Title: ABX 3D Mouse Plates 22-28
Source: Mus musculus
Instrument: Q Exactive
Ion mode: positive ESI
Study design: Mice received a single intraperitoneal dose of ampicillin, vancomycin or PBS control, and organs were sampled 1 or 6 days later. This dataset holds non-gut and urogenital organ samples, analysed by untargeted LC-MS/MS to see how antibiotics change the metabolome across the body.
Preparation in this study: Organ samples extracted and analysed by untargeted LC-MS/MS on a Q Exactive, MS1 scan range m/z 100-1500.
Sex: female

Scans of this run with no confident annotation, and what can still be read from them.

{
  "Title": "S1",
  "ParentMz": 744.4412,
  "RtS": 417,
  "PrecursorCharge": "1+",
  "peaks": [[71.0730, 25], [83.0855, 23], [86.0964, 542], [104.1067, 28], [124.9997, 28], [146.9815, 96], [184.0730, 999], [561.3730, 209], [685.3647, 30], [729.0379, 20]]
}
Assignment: Fragments with one fitting formula: 86.0964 C5H12N+. Candidate ion formulas, none certain: C36H68NNaO11P+ 0.15.

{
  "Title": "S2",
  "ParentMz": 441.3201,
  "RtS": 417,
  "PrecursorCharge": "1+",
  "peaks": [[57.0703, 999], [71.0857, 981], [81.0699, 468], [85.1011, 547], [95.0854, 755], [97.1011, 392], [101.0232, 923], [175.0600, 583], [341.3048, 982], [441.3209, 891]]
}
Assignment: Fragments with one fitting formula: 101.0232 C4H5O3+, 97.1011 C7H13+, 95.0854 C7H11+, 85.1011 C6H13+, 81.0699 C6H9+, 71.0857 C5H11+, 57.0703 C4H9+.

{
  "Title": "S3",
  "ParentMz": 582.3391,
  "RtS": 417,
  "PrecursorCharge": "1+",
  "peaks": [[57.0703, 268, "C4H9+"], [71.0857, 211, "C5H11+"], [85.1011, 147, "C6H13+"], [95.0854, 193, "C7H11+"], [101.0232, 251, "C4H5O3+"], [142.0261, 562, "C2H9NO4P+"], [175.0598, 324, "C7H11O5+"], [341.3047, 451, "C21H41O3+"], [441.3202, 999, "C25H45O6+ (C2H8NO4P lost)"], [442.3235, 135]]
}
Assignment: Tentatively the lipid PE 22:1;O2 (C27H52NO10P, [M+H]+).

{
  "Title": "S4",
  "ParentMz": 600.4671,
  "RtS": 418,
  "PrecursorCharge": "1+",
  "peaks": [[87.0441, 56, "C4H7O2+"], [89.0596, 999, "C4H9O2+"], [90.0630, 22], [131.0702, 28], [133.0857, 655, "C6H13O3+"], [177.1118, 176, "C8H17O4+"], [184.0732, 14], [221.1384, 22], [341.3052, 32], [415.2533, 104, "C18H39O10+ (C12H27N lost)"]]
}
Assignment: [M+NH4]+ of C30H62O10; probably Polidocanol, CCCCCCCCCCCCOCCOCCOCCOCCOCCOCCOCCOCCOCCO or a near isomer. Likely class: Organooxygen compounds.
Ranked candidates for C30H62O10 [M+NH4]+: Polidocanol, CCCCCCCCCCCCOCCOCCOCCOCCOCCOCCOCCOCCOCCO, p=0.86 | none of these, p=0.14

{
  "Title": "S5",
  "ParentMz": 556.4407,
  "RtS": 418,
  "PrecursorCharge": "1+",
  "peaks": [[87.0439, 35], [89.0596, 999, "C4H9O2+"], [133.0856, 641, "C6H13O3+"], [134.0889, 18], [177.1118, 180, "C8H17O4+"], [221.1382, 21], [283.1738, 19], [327.1999, 24], [371.2270, 178, "C16H35O9+ (C12H27N lost)"], [372.2299, 16]]
}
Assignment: [M+NH4]+ of C28H58O9; probably Octaethylene glycol monododecyl ether, CCCCCCCCCCCCOCCOCCOCCOCCOCCOCCOCCOCCO or a near isomer. Likely class: Organooxygen compounds.
Ranked candidates for C28H58O9 [M+NH4]+: Octaethylene glycol monododecyl ether, CCCCCCCCCCCCOCCOCCOCCOCCOCCOCCOCCOCCO, p=0.74 | none of these, p=0.26

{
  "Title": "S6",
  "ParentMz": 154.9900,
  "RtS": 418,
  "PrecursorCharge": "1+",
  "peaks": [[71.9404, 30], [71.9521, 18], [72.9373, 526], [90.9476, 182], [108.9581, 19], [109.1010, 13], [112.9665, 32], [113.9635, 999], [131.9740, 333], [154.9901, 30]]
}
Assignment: Reads as inorganic or metal-containing ion.

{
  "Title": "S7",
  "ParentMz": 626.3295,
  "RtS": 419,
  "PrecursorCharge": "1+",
  "peaks": [[60.0811, 33], [86.0963, 165, "C5H12N+"], [87.0995, 33], [104.1067, 17], [124.9995, 68, "C2H6O4P+"], [184.0729, 999, "C5H15NO4P+"], [185.0764, 231], [186.0773, 55], [341.3044, 16], [441.3197, 31]]
}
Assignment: Tentatively the lipid PS 22:1;O2 (C28H52NO12P, [M+H]+). A better scan would help confirm this.

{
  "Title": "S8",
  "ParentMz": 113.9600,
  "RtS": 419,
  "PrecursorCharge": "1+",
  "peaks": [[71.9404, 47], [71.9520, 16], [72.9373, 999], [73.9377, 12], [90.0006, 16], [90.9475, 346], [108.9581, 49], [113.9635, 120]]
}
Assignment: Reads as inorganic or metal-containing ion.

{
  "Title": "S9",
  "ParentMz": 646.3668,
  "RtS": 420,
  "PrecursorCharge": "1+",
  "peaks": [[86.0964, 879, "C5H12N+"], [104.1068, 137, "C5H14NO+"], [124.9995, 69], [146.9815, 848, "C2H5NaO4P+"], [184.0732, 999], [463.3024, 592, "C25H44NaO6+ (C5H14NO4P lost)"], [464.3058, 71], [469.2682, 83, "C23H43NaO6P+ (C7H15NO4 lost)"], [587.2943, 303, "C27H49NaO10P+ (C3H9N lost)"], [646.3661, 119, "precursor"]]
}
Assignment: Best ion formula, uncertain: C30H58NNaO10P+.

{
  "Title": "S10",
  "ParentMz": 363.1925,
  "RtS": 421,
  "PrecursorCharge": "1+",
  "peaks": [[89.0597, 999], [109.1005, 48, "C8H13+"], [133.0857, 380], [177.1115, 74], [184.0730, 189, "C9H12O4+•"], [195.1219, 458], [242.0454, 58]]
}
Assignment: Best ion formula, uncertain: C19H32KO4+. Another ion of the same compound would help confirm this.

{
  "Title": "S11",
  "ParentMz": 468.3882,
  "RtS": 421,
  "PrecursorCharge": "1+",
  "peaks": [[87.0439, 20], [89.0596, 999], [133.0857, 624], [134.0891, 19], [177.1118, 186], [184.0727, 19], [195.1227, 32], [239.1483, 43, "C10H23O6+"], [283.1743, 409, "C12H27O7+ (C12H27N lost)"], [284.1772, 21]]
}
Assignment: C24H54NO7+; most likely C24H50O7 as [M+NH4]+. No structure assigned. Likely class: Organooxygen compounds.
Ranked candidates for C24H50O7 [M+NH4]+: Hexaethylene glycol monododecyl ether, CCCCCCCCCCCCOCCOCCOCCOCCOCCOCCO, p=0.38 | CCCCCCCCCCC(C)OCCOCCOCCOCCOCCOCCO (in silico), p=0.05 | none of these, p=0.57

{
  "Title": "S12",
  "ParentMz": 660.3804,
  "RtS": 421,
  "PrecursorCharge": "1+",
  "peaks": [[86.0964, 847, "C5H12N+"], [95.0852, 57, "C7H11+"], [146.9815, 470, "C2H5NaO4P+"], [184.0731, 999], [185.0765, 92], [317.0372, 37], [477.3176, 634, "C26H46NaO6+ (C5H14NO4P lost)"], [478.3213, 54], [601.3101, 208, "C28H51NaO10P+ (C3H9N lost)"], [660.3817, 92, "precursor"]]
}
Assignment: Best ion formula, uncertain: C31H60NNaO10P+.

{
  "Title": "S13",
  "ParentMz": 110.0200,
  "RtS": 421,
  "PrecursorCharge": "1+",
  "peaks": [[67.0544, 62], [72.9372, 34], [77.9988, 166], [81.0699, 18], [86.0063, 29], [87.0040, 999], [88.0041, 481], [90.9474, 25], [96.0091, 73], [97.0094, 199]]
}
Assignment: Reads as magnesium adduct ion (MgC2H4N3O+). A better scan would help confirm this.

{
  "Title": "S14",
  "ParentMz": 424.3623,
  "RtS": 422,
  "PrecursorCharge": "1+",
  "peaks": [[57.0702, 59, "C4H9+"], [71.0857, 44, "C5H11+"], [85.0284, 125, "C4H5O2+"], [85.1012, 41, "C6H13+"], [89.0596, 999], [133.0857, 703], [151.0963, 45, "C6H15O4+"], [177.1116, 87], [184.0727, 81], [239.1485, 666, "C10H23O6+ (C12H27N lost)"]]
}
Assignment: [M+NH4]+ of C22H46O6; probably Laureth-5, CCCCCCCCCCCCOCCOCCOCCOCCOCCO or a near isomer. Likely class: Organooxygen compounds.
Ranked candidates for C22H46O6 [M+NH4]+: Laureth-5, CCCCCCCCCCCCOCCOCCOCCOCCOCCO, p=0.49 | CCCCCCCCCCC(C)OCCOCCOCCOCCOCCO, p=0.17 | CCCCCCCCCC(CC)OCCOCCOCCOCCOCCO, p=0.09 | CCCCCCCC(CCCC)OCCOCCOCCOCCOCCO, p=0.04 | none of these, p=0.21

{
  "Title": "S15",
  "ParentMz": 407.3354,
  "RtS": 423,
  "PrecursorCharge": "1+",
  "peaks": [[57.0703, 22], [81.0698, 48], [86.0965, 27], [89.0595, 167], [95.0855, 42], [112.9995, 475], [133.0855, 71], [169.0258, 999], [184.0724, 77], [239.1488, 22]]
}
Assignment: [M+H]+ of C22H46O6; a weak lead is Laureth-5, CCCCCCCCCCCCOCCOCCOCCOCCOCCO or something close to it. Some main peaks are unassigned, so the spectrum may be mixed.

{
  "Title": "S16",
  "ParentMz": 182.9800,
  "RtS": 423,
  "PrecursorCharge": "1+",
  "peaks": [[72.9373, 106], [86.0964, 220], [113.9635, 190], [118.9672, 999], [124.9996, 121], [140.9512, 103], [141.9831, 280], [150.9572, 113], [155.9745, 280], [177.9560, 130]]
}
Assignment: Reads as inorganic or metal-containing ion.

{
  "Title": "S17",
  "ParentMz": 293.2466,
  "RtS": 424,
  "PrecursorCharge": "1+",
  "peaks": [[67.0545, 674, "C5H7+"], [81.0699, 999, "C6H9+"], [93.0698, 141, "C7H9+"], [95.0854, 995, "C7H11+ (C12H22O2 lost)"], [107.0852, 140, "C8H11+ (C11H22O2 lost)"], [109.1010, 545, "C8H13+ (C11H20O2 lost)"], [121.1009, 162, "C9H13+ (C10H20O2 lost)"], [123.1165, 327, "C9H15+ (C10H18O2 lost)"], [137.1322, 159, "C10H17+ (C9H16O2 lost)"], [293.2465, 299, "precursor"]]
}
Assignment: Tentatively the lipid FA 18:3 methyl ester (C19H32O2, [M+H]+).

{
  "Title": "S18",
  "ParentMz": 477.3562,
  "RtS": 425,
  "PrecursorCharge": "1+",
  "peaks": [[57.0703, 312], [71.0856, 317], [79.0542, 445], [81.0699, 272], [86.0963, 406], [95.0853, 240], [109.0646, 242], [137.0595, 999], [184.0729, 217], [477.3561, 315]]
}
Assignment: Fragments with one fitting formula: 109.0646 C7H9O+, 95.0853 C7H11+, 86.0963 C5H12N+, 81.0699 C6H9+, 79.0542 C6H7+, 71.0856 C5H11+, 57.0703 C4H9+.

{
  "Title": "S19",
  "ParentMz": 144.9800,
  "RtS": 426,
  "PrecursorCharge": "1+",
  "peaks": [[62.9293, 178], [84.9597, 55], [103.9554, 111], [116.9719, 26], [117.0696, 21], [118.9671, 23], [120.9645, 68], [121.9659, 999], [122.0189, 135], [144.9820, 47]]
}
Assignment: Reads as inorganic or metal-containing ion.

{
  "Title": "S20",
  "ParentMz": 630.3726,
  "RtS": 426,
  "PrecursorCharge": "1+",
  "peaks": [[57.0703, 27], [85.0284, 63, "C4H5O2+"], [86.0964, 344, "C5H12N+"], [104.1068, 30], [124.9996, 68], [146.9816, 182, "C2H5NaO4P+"], [184.0731, 999], [447.3056, 259, "C25H44NaO5+ (C5H14NO4P lost)"], [571.2982, 96, "C27H49NaO9P+ (C3H9N lost)"], [630.3734, 32, "precursor"]]
}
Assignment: Best ion formula, uncertain: C30H58NNaO9P+. Likely class: Glycerophospholipids.

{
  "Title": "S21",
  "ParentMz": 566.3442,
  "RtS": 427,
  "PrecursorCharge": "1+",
  "peaks": [[57.0339, 100, "C3H5O+"], [85.0283, 97, "C4H5O2+"], [101.0231, 170, "C4H5O3+"], [175.0598, 212, "C7H11O5+"], [184.0734, 155, "C5H15NO4P+"], [294.3147, 796, "C20H40N+"], [295.3180, 84], [392.2920, 999, "C20H43NO4P+ (C7H10O5 lost)"], [393.2963, 99], [425.3239, 103, "C25H45O5+ (C2H8NO4P lost)"]]
}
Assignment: Best ion formula, uncertain: C27H53NO9P+.

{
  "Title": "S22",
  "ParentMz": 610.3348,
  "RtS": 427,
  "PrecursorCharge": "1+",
  "peaks": [[57.0702, 24], [60.0812, 27], [85.0285, 70, "C4H5O2+"], [86.0964, 149, "C5H12N+"], [87.0995, 35], [124.9996, 65, "C2H6O4P+"], [184.0730, 999, "C5H15NO4P+"], [185.0767, 204], [186.0773, 46], [425.3248, 104, "C25H45O5+ (C3H8NO6P lost)"]]
}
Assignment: Tentatively the lipid PS 22:1;O (C28H52NO11P, [M+H]+).

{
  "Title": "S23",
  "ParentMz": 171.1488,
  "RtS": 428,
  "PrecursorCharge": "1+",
  "peaks": [[72.0445, 571, "C3H6NO+ (C6H13N lost)"], [83.0856, 163, "C6H11+ (C3H8N2O lost)"], [88.9525, 76], [89.0709, 818, "C3H9N2O+ (C6H10 lost)"], [116.9719, 143], [129.0696, 82], [130.9661, 74], [143.0850, 74], [148.9765, 234], [171.1490, 999, "precursor"]]
}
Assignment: Tentatively 3-Cyclohexyl-1,1-dimethylurea, CN(C)C(=O)NC1CCCCC1 (C9H18N2O, [M+H]+).
Ranked candidates for C9H18N2O [M+H]+: 3-Cyclohexyl-1,1-dimethylurea, CN(C)C(=O)NC1CCCCC1, p=0.57 | none of these, p=0.43

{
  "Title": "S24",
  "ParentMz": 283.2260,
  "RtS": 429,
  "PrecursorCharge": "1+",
  "peaks": [[81.0699, 903, "C6H9+"], [95.0855, 845, "C7H11+ (C10H20O3 lost)"], [97.1011, 681, "C7H13+ (C10H18O3 lost)"], [109.1010, 568, "C8H13+ (C9H18O3 lost)"], [125.0959, 938, "C8H13O+ (C9H18O2 lost)"], [135.1166, 321, "C10H15+ (C7H16O3 lost)"], [208.8832, 336], [231.8988, 999], [236.8789, 321], [251.1999, 340, "C16H27O2+ (CH4O lost)"]]
}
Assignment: Composition C17H31O3+; not identified further.

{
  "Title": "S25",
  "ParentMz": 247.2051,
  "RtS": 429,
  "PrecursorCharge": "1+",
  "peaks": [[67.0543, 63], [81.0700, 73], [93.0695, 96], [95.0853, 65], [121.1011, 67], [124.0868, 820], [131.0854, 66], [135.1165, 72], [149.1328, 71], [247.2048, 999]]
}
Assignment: Composition C17H27O+; not identified further.

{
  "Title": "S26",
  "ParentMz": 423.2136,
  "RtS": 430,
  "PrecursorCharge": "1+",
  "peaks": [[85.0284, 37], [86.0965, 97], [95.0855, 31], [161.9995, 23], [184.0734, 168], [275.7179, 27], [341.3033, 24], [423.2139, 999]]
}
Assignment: Fragments with one fitting formula: 95.0855 C7H11+, 86.0965 C5H12N+, 85.0284 C4H5O2+.

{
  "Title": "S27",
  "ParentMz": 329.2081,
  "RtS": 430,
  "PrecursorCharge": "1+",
  "peaks": [[81.0699, 301, "C6H9+"], [93.0698, 186, "C7H9+"], [95.0859, 245, "C7H11+"], [117.0697, 203, "C9H9+"], [121.1010, 232, "C9H13+"], [131.0852, 292, "C10H11+ (C9H19NaO3 lost)"], [135.1163, 252, "C10H15+ (C9H15NaO3 lost)"], [159.1168, 172, "C12H15+ (C7H15NaO3 lost)"], [219.2104, 167, "C16H27+ (C3H3NaO3 lost)"], [329.2079, 999, "precursor"]]
}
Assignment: Best ion formula, uncertain: C19H30NaO3+. A better scan would help confirm this.
Ranked candidates for C19H30O3 [M+Na]+: CC12CC(O)C3C(CCC4CC(O)CCC43C)C1CCC2=O, p=0.20 | 3beta,7alpha-dihydroxy-5alpha-androstan-17-one, CC12CCC3C(C(O)CC4CC(O)CCC43C)C1CCC2=O, p=0.08 | none of these, p=0.72

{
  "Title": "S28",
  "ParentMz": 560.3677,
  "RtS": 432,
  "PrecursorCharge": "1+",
  "peaks": [[57.0703, 23], [86.0963, 144, "C5H12N+"], [100.1120, 171, "C6H14N+"], [104.1068, 999, "C5H14NO+"], [146.9815, 105, "C2H5NaO4P+"], [204.9191, 23], [299.7162, 24], [501.2952, 278, "C24H47NaO7P+ (C3H9N lost)"], [551.6850, 23], [560.3715, 31, "precursor"]]
}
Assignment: Probably LPC 19:0, C27H56NO7P, as [M+Na]+.

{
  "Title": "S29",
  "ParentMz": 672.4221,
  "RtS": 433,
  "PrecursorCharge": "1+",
  "peaks": [[60.0810, 26], [86.0964, 371, "C5H12N+"], [95.0856, 20], [109.1011, 56, "C8H13+"], [124.9995, 72], [146.9814, 246, "C2H5NaO4P+"], [184.0731, 999], [489.3546, 304], [613.3454, 63, "C30H55NaO9P+ (C3H9N lost)"], [672.4301, 27]]
}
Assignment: Best ion formula, uncertain: C33H64NNaO9P+. Likely class: Glycerophospholipids.

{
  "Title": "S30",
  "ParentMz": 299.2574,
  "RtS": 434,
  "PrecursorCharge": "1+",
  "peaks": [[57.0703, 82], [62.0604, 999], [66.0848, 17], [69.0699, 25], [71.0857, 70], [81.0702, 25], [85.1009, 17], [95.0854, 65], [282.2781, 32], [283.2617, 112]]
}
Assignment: Best ion formula, uncertain: C18H35O3+. Another ion of the same compound would help confirm this. Some main peaks are unassigned, so the spectrum may be mixed.

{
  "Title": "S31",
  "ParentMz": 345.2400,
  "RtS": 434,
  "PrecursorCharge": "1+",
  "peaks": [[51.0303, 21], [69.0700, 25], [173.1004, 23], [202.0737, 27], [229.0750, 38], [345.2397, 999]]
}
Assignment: Composition C20H34NaO3+; not identified further. Another ion of the same compound would help confirm this.

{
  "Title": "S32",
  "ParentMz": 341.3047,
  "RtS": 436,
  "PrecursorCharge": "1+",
  "peaks": [[57.0703, 498, "C4H9+"], [60.0447, 218], [71.0857, 354, "C5H11+"], [83.0854, 177, "C6H11+"], [85.1012, 235, "C6H13+"], [95.0853, 230, "C7H11+"], [97.1012, 181, "C7H13+"], [298.2729, 331], [299.2765, 234], [341.3058, 999, "precursor"]]
}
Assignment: Probably MG 18:0, C21H42O4, as [M+H-H2O]+.

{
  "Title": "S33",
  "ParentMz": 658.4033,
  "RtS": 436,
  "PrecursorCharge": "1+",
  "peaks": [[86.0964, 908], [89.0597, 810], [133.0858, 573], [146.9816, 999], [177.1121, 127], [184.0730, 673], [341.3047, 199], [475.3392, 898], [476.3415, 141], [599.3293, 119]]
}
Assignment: Neutral losses: C3H9N to 599.3293. Fragments with one fitting formula: 133.0858 C6H13O3+, 89.0597 C4H9O2+, 86.0964 C5H12N+. Possible markers: 133.0858 (polyethylene glycol unit), 89.0597 (polyethylene glycol unit). Candidate ion formulas, none certain: C32H62NNaO9P+ 0.14.

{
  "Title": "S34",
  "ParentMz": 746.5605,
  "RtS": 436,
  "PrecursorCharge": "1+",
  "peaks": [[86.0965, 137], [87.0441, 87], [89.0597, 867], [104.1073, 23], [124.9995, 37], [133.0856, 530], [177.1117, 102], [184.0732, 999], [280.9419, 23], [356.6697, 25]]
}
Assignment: Fragments with one fitting formula: 133.0856 C6H13O3+, 89.0597 C4H9O2+, 87.0441 C4H7O2+, 86.0965 C5H12N+. Possible markers: 133.0856 (polyethylene glycol unit), 89.0597 (polyethylene glycol unit).
